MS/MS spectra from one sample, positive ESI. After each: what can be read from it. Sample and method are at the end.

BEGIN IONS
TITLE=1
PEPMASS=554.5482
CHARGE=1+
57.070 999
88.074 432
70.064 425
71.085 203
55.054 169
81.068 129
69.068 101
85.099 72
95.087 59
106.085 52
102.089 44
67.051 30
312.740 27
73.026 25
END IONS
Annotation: Ion formula probably C35H72NO3+. Elutes at 3.0 min.

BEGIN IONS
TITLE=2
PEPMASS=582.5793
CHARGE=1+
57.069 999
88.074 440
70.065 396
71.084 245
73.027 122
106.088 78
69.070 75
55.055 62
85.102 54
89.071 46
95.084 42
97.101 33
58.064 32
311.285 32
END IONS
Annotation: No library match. Candidate ion formulas, none certain: C37H76NO3+, score 0.82. The first would be C37H75NO3 as [M+H]+. Assuming C37H76NO3+: main product ions: 88.074 C4H10NO+, 57.069 C4H9+. Elutes at 3.1 min.

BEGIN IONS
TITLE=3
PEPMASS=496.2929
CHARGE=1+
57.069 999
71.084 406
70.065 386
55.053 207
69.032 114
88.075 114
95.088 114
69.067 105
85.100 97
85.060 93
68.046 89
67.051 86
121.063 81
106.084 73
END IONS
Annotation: Ion formula probably C28H44NNaO3P+. Another ion of the same compound would help confirm this. Elutes at 3.0 min.

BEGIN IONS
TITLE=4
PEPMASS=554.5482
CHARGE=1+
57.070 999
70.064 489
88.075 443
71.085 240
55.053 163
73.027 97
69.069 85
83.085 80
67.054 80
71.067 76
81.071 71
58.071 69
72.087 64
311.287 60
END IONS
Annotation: Ion formula probably C35H72NO3+. Elutes at 3.0 min.

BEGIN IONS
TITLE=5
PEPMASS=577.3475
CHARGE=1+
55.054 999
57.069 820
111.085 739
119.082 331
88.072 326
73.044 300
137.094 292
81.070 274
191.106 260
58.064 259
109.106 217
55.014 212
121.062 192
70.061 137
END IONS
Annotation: Fragments: 191.106 C12H15O2+, 119.082 C4H11N2O2+, 81.070 C6H9+, 58.064 C3H8N+, 57.069 C4H9+, 55.054 C4H7+. Tentatively CC(C=CC1OC(C)(C)CC2(CO2)C1O)=CCC1OC(C)C(NC(=O)C=CC(C)OC(=O)N2CCOCC2)CC1C (C31H48N2O8, [M+H]+). Elutes at 3.1 min.
Chance of each structure for C31H48N2O8 [M+H]+: CC(C=CC1OC(C)(C)CC2(CO2)C1O)=CCC1OC(C)C(NC(=O)C=CC(C)OC(=O)N2CCOCC2)CC1C 0.60; something else 0.40

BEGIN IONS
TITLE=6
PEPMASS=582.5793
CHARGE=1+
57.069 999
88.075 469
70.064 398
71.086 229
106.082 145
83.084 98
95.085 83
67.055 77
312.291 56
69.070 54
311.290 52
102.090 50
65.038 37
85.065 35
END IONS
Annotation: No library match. Candidate ion formulas, none certain: C37H76NO3+, score 0.77. The first would be C37H75NO3 as [M+H]+. By mass alone: 88.075 C4H10NO+, 70.064 C4H8N+, 57.069 C4H9+. Elutes at 3.1 min.

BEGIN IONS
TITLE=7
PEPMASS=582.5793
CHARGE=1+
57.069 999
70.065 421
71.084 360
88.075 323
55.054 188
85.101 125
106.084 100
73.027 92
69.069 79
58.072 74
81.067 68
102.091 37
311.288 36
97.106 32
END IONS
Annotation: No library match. Candidate ion formulas, none certain: C37H76NO3+, score 0.65. The first would be C37H75NO3 as [M+H]+. Assuming C37H76NO3+: assigned ions: 71.084 C5H11+, 70.065 C4H8N+, 57.069 C4H9+. Elutes at 3.0 min.

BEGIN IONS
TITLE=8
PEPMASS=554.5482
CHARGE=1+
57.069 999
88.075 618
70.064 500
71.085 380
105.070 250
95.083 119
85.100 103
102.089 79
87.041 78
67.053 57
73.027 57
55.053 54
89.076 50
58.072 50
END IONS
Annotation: Ion formula probably C35H72NO3+. Elutes at 3.0 min.

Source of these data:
Source: Antarctic bacteria
MS platform: Agilent QTOF
Preparation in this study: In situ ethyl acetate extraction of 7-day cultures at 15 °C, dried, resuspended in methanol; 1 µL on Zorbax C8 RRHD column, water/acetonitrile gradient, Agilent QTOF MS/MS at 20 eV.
Medium: ES
Title: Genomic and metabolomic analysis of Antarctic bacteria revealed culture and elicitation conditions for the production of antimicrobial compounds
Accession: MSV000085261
